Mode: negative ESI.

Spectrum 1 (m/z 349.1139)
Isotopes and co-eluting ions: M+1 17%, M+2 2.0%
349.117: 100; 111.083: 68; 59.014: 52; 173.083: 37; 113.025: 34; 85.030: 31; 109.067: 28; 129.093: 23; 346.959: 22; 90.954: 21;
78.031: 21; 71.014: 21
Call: Best ion formula, uncertain: C14H21O10-. Estimated probability 0.65. It comes off at 6.2 min. Energy setting: 53.
Peaks:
349.117 = C14H21O10- precursor
173.083 = C8H13O4-
129.093 = C7H13O2-
113.025 = C5H5O3-
111.083 = C7H11O-
109.067 = C7H9O-
85.030 = C4H5O2-
71.014 = C3H3O2-
59.014 = C2H3O2-
Candidates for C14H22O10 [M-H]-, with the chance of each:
O=C(O)CCCCCCC(=O)OC1OC(C(=O)O)C(O)C(O)C1O (in silico), p=0.13
not listed, p=0.87

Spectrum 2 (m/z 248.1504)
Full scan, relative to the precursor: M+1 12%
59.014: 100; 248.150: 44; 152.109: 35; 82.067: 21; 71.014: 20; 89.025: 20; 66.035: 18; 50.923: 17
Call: Best ion formula, uncertain: C11H22NO5-. A better scan would help confirm this. Estimated probability 0.80. It comes off at 6.2 min. Energy setting: 53.
Peaks:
248.150 = C11H22NO5- precursor
152.109 = C9H14NO-
89.025 = C3H5O3-
82.067 = C5H8N-
71.014 = C3H3O2-
66.035 = C4H4N-
59.014 = C2H3O2-

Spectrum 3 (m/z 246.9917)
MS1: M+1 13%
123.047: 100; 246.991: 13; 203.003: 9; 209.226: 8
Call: The ion is C8H7O7S-. A better scan would help confirm this. Some main peaks are unassigned, so the spectrum may be mixed. It comes off at 6.1 min. Energy setting: 53.

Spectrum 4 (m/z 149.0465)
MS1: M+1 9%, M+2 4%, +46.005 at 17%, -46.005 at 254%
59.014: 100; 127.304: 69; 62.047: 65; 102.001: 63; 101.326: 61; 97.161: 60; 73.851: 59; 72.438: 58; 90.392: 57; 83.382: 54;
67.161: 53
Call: Best ion formula, uncertain: C6H5N4O-. Some main peaks are unassigned, so the spectrum may be mixed. It comes off at 6.3 min. Energy setting: 53.

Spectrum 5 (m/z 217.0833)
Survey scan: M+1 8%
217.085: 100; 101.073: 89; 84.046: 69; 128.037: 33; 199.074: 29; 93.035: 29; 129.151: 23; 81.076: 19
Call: Best ion formula, uncertain: C8H13N2O5-. Class: Carboxylic acids and derivatives. Estimated probability 0.60. It comes off at 6.3 min. Energy setting: 53.
Peaks:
217.085 = C8H13N2O5- precursor
199.074 = C8H11N2O4-
101.073 = C4H9N2O-
93.035 = C6H5O-
84.046 = C4H6NO-
Candidates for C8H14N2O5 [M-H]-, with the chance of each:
N-lactoylglutamine, CC(O)C(=O)NC(CCC(N)=O)C(=O)O, p=0.07
Alanine glutamate, CC(N)C(=O)NC(CCC(=O)O)C(=O)O, p=0.05
not listed, p=0.88

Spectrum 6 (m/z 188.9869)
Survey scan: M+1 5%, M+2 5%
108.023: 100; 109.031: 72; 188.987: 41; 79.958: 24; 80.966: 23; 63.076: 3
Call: The ion is C6H5O5S-. Class: Benzene and substituted derivatives. Estimated probability 0.92. It comes off at 6.3 min. Energy setting: 53.
Peaks:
188.987 = C6H5O5S- precursor
109.031 = C6H5O2-
80.966 = HO3S-

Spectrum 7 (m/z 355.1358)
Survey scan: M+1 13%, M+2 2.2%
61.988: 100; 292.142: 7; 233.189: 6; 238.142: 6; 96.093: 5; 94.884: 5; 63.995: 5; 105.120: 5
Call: Ranked ion formulas (unconfirmed): C13H27N2O5S2- (score 0.39, explains 57%); C12H23N2O10- (score 0.12, explains 48%). It comes off at 6.1 min. Energy setting: 53.

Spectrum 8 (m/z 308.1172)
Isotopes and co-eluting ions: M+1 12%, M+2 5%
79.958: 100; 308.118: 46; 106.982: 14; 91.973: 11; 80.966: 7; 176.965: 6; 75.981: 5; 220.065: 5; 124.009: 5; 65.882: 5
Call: Best ion formula, uncertain: C12H22NO6S-. Estimated probability 0.60. It comes off at 6.1 min. Energy setting: 53.
Peaks:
308.118 = C12H22NO6S- precursor
220.065 = C8H14NO4S-
124.009 = C2H6NO3S-
80.966 = HO3S-

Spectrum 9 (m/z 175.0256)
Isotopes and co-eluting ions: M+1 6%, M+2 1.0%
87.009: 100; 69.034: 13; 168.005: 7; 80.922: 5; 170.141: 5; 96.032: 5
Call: The ion at 87.009 would be the monomer if this is a proton-bound dimer. It comes off at 6.3 min. Energy setting: 53.

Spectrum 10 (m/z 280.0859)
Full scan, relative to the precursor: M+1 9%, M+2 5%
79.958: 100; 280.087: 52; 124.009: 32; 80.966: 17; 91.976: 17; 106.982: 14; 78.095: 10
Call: Reads as calcium adduct ion (CaC12H18NO4-). Estimated probability 0.57. It comes off at 6.1 min. Energy setting: 53.

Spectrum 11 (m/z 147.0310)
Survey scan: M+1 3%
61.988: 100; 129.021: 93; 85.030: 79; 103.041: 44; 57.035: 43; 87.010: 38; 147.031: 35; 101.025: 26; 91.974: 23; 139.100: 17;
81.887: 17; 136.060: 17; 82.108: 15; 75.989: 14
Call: The ion is C5H7O5-. Estimated probability 0.92. It comes off at 6.2 min. Energy setting: 53.
Peaks:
147.031 = C5H7O5- precursor
129.021 = C5H5O4-
103.041 = C4H7O3-
101.025 = C4H5O3-
87.010 = C3H3O3-
85.030 = C4H5O2-
57.035 = C3H5O-

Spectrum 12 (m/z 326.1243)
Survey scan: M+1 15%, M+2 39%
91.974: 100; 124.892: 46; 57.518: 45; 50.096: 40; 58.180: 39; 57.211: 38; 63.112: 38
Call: Best ion formula, uncertain: C15H20NO7-. A better scan would help confirm this. Some main peaks are unassigned, so the spectrum may be mixed. It comes off at 6.0 min. Energy setting: 53.

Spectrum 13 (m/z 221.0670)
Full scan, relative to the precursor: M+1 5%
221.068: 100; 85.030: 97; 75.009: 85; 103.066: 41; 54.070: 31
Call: Best ion formula, uncertain: C8H13O7-. A better scan would help confirm this. Estimated probability 0.80. It comes off at 6.2 min. Energy setting: 53.
Peaks:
221.068 = C8H13O7- precursor
85.030 = C4H5O2-
75.009 = C2H3O3-

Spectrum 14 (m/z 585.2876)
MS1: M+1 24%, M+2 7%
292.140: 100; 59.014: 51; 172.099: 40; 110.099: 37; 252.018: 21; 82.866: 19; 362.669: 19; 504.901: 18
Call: The ion at 292.140 would be the monomer if this is a proton-bound dimer. It comes off at 6.1 min. Energy setting: 53.

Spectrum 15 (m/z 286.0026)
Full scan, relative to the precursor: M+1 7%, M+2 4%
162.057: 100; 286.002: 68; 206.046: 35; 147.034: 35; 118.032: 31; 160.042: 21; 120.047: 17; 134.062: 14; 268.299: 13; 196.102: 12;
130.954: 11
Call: Ion C10H8NO7S-, likely [M-H]- of C10H9NO7S; structure open. Estimated probability 0.71. It comes off at 6.2 min. Energy setting: 53.
Peaks:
286.002 = C10H8NO7S- precursor
206.046 = C10H8NO4-
162.057 = C9H8NO2-
160.042 = C9H6NO2-
134.062 = C8H8NO-
Candidates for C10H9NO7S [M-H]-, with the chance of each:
O=C(O)CC1C(=O)Nc2ccc(OS(=O)(=O)O)cc21 (in silico), p=0.14
not listed, p=0.86

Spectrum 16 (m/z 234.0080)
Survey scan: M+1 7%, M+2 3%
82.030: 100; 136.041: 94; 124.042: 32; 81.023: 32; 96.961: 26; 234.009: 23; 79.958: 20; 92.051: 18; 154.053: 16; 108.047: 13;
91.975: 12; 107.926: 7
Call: Best ion formula, uncertain: C7H8NO6S-. Estimated probability 0.77. It comes off at 6.1 min. Energy setting: 53.
Peaks:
234.009 = C7H8NO6S- precursor
136.041 = C7H6NO2-
124.042 = C6H6NO2-
96.961 = HO4S-
92.051 = C6H6N-
82.030 = C4H4NO-
81.023 = C4H3NO-•

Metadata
Source: Rattus norvegicus
Mass spectrometer: Thermo Q Exactive Orbitrap
Run details: time: 3 weeks treatment; treatment: vehicle (saline); health: control (group housed); material: serum; group: Control; chromatography: HILIC; SeQuant ZIC-HILIC (150 x 2.1mm,5um)
Dataset: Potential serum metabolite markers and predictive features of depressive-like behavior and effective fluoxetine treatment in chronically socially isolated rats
